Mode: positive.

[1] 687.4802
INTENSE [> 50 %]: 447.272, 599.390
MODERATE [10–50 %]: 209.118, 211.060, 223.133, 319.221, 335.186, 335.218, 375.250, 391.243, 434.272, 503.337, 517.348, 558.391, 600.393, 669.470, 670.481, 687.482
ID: Mass differences fit H2O to 669.470. Observed at 8.0 min.

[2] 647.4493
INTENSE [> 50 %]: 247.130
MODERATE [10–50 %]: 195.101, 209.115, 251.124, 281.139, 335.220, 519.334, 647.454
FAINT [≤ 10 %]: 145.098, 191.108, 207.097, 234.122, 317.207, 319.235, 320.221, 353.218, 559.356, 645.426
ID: Best ion formula, uncertain: C36H64NaO8+. The call may need more than this one scan. Observed at 7.2 min.
Assigned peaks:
m/z 195.101 C11H15O3+
m/z 209.115 C10H18NaO3+
m/z 247.130 C13H20NaO3+
m/z 281.139 C15H21O5+
m/z 335.220 C18H32NaO4+
m/z 353.218 C16H33O8+
m/z 647.454 precursor

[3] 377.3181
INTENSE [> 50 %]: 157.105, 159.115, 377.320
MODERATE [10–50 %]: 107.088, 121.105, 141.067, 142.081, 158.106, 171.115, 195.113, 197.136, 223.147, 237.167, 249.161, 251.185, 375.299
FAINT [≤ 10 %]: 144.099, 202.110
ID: Best ion formula, uncertain: C28H41+. A better scan would help confirm this. Some main peaks are unassigned, so the spectrum may be mixed. Observed at 7.5 min.

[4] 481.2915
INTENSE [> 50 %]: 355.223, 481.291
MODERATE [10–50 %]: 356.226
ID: C28H42NaO5+; most likely C28H42O5 as [M+Na]+. No structure assigned. Likely class: Prenol lipids. Observed at 7.3 min.
Assigned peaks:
m/z 355.223 C21H32NaO3+
m/z 481.291 precursor
Structure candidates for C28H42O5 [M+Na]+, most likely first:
Chaxine B, CC(C)C(C)C=CC(C)C1CCC2C(=CC(=O)OC3(C)CCC(O)CC3=O)C(=O)CCC21C (0.30)
CC(C)C(C)C=CC(C)C1CCC2C(=CC(=O)OC3CCC(C)(O)C(=O)C3)C(=O)CCC21C (0.05)
something else (0.65)

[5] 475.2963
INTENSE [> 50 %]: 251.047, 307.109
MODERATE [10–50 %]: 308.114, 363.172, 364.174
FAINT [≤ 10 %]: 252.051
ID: C28H44O4P+; most likely C28H43O4P as [M+H]+. No structure assigned. Likely class: Organic phosphoric acids and derivatives. Observed at 7.0 min.
Assigned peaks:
m/z 251.047 C12H12O4P+
m/z 307.109 C16H20O4P+
m/z 363.172 C20H28O4P+
Structure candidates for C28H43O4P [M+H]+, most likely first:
bis(2,4-ditert-butylphenyl) hydrogen phosphate, CC(C)(C)c1ccc(OP(=O)(O)Oc2ccc(C(C)(C)C)cc2C(C)(C)C)c(C(C)(C)C)c1 (0.30)
bis(2,6-ditert-butylphenyl) hydrogen phosphate, CC(C)(C)c1cccc(C(C)(C)C)c1OP(=O)(O)Oc1c(C(C)(C)C)cccc1C(C)(C)C (0.07)
CC(C)(C)CC(C)(C)c1ccc(OP(=O)(O)Oc2ccc(C(C)(C)CC(C)(C)C)cc2)cc1 (0.04)
bis(3,5-ditert-butylphenyl) hydrogen phosphate, CC(C)(C)c1cc(OP(=O)(O)Oc2cc(C(C)(C)C)cc(C(C)(C)C)c2)cc(C(C)(C)C)c1 (0.03)
something else (0.56)

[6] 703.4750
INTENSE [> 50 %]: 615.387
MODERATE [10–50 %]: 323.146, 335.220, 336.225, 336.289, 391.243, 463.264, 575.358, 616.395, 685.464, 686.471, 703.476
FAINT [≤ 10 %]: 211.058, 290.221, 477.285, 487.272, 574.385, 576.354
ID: Best ion formula, uncertain: C39H68NaO9+. Observed at 7.6 min.
Assigned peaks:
m/z 211.058 C8H12NaO5+
m/z 323.146 C15H24NaO6+
m/z 335.220 C18H32NaO4+
m/z 575.358 C31H52NaO8+
m/z 615.387 C34H56NaO8+
m/z 616.395 C34H57NaO8+•
m/z 685.464 C39H66NaO8+
m/z 686.471 C39H67NaO8+•
m/z 703.476 precursor

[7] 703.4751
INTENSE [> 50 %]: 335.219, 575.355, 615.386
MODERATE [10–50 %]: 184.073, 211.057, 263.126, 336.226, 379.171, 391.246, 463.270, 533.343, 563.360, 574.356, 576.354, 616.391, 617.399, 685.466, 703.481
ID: Best ion formula, uncertain: C39H68NaO9+. Observed at 7.6 min.
Assigned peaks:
m/z 184.073 C9H12O4+•
m/z 211.057 C8H12NaO5+
m/z 263.126 C13H20NaO4+
m/z 335.219 C18H32NaO4+
m/z 463.270 C26H39O7+
m/z 533.343 C29H50NaO7+
m/z 563.360 C32H51O8+
m/z 575.355 C31H52NaO8+
m/z 615.386 C34H56NaO8+
m/z 685.466 C39H66NaO8+
m/z 703.481 precursor

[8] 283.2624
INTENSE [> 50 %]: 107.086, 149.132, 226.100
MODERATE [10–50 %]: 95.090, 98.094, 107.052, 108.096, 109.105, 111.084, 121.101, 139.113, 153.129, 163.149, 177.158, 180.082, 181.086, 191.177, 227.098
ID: The ion is C18H35O2+. Some main peaks are unassigned, so the spectrum may be mixed. Observed at 7.8 min.

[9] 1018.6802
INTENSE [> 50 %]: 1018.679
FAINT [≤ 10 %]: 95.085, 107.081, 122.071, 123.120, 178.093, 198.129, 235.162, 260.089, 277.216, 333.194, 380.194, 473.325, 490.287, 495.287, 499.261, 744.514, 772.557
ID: [M+H-H2O]+ of C53H93N7O13; probably Surfactin C, CC(C)CCCCCCCCCC1CC(O)=NC(CCC(=O)O)C(O)=NC(CC(C)C)C(O)=NC(CC(C)C)C(O)=NC(C(C)C)C(O)=NC(CC(=O)O)C(O)=NC(CC(C)C)C(O)=NC(CC(C)C)C(=O)O1 or a near isomer. A better scan would help confirm this. Observed at 7.5 min.
Assigned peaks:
m/z 95.085 C7H11+
m/z 122.071 C6H8N3+
m/z 198.129 C14H16N+
m/z 277.216 C18H29O2+
m/z 333.194 C17H25N4O3+
m/z 1018.679 precursor
Structure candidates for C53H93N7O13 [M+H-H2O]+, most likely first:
Surfactin C, CC(C)CCCCCCCCCC1CC(O)=NC(CCC(=O)O)C(O)=NC(CC(C)C)C(O)=NC(CC(C)C)C(O)=NC(C(C)C)C(O)=NC(CC(=O)O)C(O)=NC(CC(C)C)C(O)=NC(CC(C)C)C(=O)O1 (0.20)
something else (0.80)

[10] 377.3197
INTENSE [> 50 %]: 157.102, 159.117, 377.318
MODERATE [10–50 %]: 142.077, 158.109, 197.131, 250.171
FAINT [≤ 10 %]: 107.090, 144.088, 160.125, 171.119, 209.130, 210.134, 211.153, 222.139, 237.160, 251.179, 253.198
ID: Candidate ion formulas, none certain: C28H41+, score 0.76. Under C28H41+: assigned ions: 251.179 C19H23+, 159.117 C12H15+, 157.102 C12H13+. Observed at 8.1 min.

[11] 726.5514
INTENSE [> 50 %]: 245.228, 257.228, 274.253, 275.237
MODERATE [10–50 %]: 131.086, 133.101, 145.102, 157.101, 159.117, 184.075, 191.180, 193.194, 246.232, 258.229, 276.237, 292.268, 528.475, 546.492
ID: C41H76NO9+; most likely C41H75NO9 as [M+H]+. No structure assigned. Observed at 8.0 min.
Assigned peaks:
m/z 131.086 C10H11+
m/z 133.101 C10H13+
m/z 145.102 C11H13+
m/z 157.101 C12H13+
m/z 159.117 C12H15+
m/z 191.180 C14H23+
m/z 193.194 C14H25+
m/z 257.228 C19H29+
m/z 274.253 C19H32N+
m/z 275.237 C19H31O+
m/z 546.492 C35H64NO3+

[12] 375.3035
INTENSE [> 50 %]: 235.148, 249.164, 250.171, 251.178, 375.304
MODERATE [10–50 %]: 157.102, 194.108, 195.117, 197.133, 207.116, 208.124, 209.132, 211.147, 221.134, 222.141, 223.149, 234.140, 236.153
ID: Best ion formula, uncertain: C28H39+. A better scan would help confirm this. Observed at 8.0 min.
Assigned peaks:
m/z 157.102 C12H13+
m/z 195.117 C15H15+
m/z 197.133 C15H17+
m/z 208.124 C16H16+•
m/z 209.132 C16H17+
m/z 221.134 C17H17+
m/z 222.141 C17H18+•
m/z 223.149 C17H19+
m/z 234.140 C18H18+•
m/z 235.148 C18H19+
m/z 249.164 C19H21+
m/z 250.171 C19H22+•
m/z 251.178 C19H23+
m/z 375.304 precursor

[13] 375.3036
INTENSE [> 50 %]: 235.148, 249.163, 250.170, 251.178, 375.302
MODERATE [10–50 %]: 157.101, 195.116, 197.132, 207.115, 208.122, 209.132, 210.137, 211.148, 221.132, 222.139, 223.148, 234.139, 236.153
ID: Low-mass fragments fit 157.101 C12H13+. Candidate ion formulas, none certain: C20H43N2O2S+, score 0.14. Observed at 7.9 min.

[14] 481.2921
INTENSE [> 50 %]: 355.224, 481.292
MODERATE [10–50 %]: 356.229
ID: C28H42NaO5+; most likely C28H42O5 as [M+Na]+. No structure assigned. Observed at 7.3 min.
Assigned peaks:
m/z 355.224 C21H32NaO3+
m/z 481.292 precursor
Structure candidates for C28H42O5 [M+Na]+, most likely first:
Chaxine B, CC(C)C(C)C=CC(C)C1CCC2C(=CC(=O)OC3(C)CCC(O)CC3=O)C(=O)CCC21C (0.30)
CC(C)C(C)C=CC(C)C1CCC2C(=CC(=O)OC3CCC(C)(O)C(=O)C3)C(=O)CCC21C (0.03)
something else (0.67)

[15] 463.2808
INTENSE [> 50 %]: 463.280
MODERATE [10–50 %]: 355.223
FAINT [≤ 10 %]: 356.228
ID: Best ion formula, uncertain: C28H40NaO4+. A better scan would help confirm this. Observed at 7.8 min.
Assigned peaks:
m/z 355.223 C21H32NaO3+
m/z 463.280 precursor
Structure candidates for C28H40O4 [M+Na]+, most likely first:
Jiangxienone, CC(C)C(C)C=CC(C)C1CCC2C(=CC(=O)OC3(C)CCC=CC3=O)C(=O)CCC21C (0.22)
something else (0.78)

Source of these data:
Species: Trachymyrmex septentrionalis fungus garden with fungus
Acquired on: maXis
Study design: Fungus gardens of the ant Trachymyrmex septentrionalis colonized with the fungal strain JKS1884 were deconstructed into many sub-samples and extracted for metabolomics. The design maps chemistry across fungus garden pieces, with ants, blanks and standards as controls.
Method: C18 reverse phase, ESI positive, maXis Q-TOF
Material: fungus garden
Strain: JKS1884
Extract: dichloromethane-methanol 2:1
Study: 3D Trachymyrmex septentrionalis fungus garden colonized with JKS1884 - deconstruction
